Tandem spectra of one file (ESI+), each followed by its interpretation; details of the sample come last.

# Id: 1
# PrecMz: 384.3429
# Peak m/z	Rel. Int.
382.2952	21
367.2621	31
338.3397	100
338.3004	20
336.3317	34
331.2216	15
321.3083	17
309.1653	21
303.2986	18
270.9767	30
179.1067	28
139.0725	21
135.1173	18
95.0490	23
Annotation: Tentative composition C23H46NO3+. A better scan would help confirm this. It comes off at 7.8 min.

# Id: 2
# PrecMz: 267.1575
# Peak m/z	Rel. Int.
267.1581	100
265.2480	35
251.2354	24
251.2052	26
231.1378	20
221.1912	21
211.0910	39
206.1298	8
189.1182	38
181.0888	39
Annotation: Tentative composition C13H24NaO4+. A better scan would help confirm this. It comes off at 7.9 min.

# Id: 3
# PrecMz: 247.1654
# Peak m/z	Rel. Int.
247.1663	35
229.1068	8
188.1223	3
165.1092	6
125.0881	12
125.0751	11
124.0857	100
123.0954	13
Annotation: Ion formula C12H19N6+; adduct and structure open. A better scan would help confirm this. Estimated probability 0.96. It comes off at 7.9 min.
Peak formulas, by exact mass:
- 124.0857 C6H10N3+
- 247.1663 precursor

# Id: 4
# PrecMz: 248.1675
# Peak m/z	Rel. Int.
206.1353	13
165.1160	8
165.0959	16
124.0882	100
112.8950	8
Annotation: Formula candidates: C12H26NO2S+, score 0.10. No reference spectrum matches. It comes off at 8.1 min.

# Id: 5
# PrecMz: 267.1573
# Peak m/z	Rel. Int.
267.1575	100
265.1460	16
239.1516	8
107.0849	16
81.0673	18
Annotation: Tentative composition C15H23O4+. A better scan would help confirm this. It comes off at 8.2 min.

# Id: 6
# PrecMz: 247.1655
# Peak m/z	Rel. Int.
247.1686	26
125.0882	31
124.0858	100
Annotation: Ion formula C12H19N6+; adduct and structure open. A better scan would help confirm this. Estimated probability 0.97. It comes off at 8.2 min.
Peak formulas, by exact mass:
- 124.0858 C6H10N3+
- 247.1686 precursor

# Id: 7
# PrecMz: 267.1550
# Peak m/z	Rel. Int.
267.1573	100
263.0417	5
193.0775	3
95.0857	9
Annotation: Tentative composition C13H24NaO4+. A better scan would help confirm this. Estimated probability 0.87. It comes off at 8.3 min.
Peak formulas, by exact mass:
- 95.0857 C7H11+
- 267.1573 precursor

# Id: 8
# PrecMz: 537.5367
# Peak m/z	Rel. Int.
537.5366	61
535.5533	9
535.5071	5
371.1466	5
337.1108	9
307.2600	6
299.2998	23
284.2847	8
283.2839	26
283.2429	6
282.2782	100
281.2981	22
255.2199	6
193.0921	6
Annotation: [M+H]+ of C34H68N2O2; a weak lead is N-[2-(hexadecanoylamino)ethyl]hexadecanamide, CCCCCCCCCCCCCCCC(=O)NCCNC(=O)CCCCCCCCCCCCCCC or something close to it. Likely class: Fatty Acyls. A better scan would help confirm this. Estimated probability 0.63. It comes off at 8.3 min.
Structure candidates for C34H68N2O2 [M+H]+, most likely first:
- N-[2-(hexadecanoylamino)ethyl]hexadecanamide, CCCCCCCCCCCCCCCC(=O)NCCNC(=O)CCCCCCCCCCCCCCC (63%)
- not listed (37%)
Peak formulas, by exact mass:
- 282.2782 C18H36NO+
- 283.2429 C21H31+
- 537.5366 precursor

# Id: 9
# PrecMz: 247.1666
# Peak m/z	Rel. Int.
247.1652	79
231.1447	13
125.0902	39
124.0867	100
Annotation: Ion formula C12H19N6+; adduct and structure open. A better scan would help confirm this. Estimated probability 0.96. It comes off at 8.3 min.
Peak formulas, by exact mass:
- 124.0867 C6H10N3+
- 247.1652 precursor

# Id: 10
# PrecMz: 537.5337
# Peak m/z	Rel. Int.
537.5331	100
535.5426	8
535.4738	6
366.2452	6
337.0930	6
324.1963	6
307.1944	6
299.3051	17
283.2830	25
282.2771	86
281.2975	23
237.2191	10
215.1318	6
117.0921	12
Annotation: Tentative composition C34H69N2O2+. Estimated probability 0.57. It comes off at 8.3 min.
Structure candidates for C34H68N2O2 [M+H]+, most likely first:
- N-[2-(hexadecanoylamino)ethyl]hexadecanamide, CCCCCCCCCCCCCCCC(=O)NCCNC(=O)CCCCCCCCCCCCCCC (29%)
- not listed (71%)
Peak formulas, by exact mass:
- 117.0921 C6H13O2+
- 237.2191 C16H29O+
- 282.2771 C18H36NO+
- 299.3051 C18H39N2O+
- 537.5331 precursor

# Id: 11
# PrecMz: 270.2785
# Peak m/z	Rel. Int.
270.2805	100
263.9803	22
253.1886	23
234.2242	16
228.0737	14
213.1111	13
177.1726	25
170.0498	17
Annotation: Tentative composition C17H36NO+. A better scan would help confirm this. It comes off at 8.4 min.

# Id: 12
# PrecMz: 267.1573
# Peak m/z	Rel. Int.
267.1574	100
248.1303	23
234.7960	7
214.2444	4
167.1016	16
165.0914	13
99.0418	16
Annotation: Tentative composition C15H23O4+. A better scan would help confirm this. It comes off at 8.4 min.

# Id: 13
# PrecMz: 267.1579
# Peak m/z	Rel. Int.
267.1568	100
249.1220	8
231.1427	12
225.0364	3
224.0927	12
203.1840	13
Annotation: Tentative composition C15H23O4+. A better scan would help confirm this. It comes off at 8.5 min.

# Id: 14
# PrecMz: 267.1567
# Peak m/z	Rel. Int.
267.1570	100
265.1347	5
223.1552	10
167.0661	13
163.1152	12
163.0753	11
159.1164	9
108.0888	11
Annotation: Tentative composition C15H23O4+. A better scan would help confirm this. It comes off at 8.6 min.

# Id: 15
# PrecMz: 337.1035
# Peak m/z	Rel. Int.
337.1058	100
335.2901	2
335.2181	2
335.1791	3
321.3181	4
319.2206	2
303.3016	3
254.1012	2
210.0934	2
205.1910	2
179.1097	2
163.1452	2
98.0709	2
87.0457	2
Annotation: Tentative composition C18H18NaO5+. A better scan would help confirm this. It comes off at 8.6 min.

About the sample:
Acquired on: maXis
Preparation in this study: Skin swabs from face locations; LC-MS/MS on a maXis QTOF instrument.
Run type: pooled QC
Data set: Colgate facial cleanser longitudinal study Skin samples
Keywords: Facial cleanser, skin, temporal
Repository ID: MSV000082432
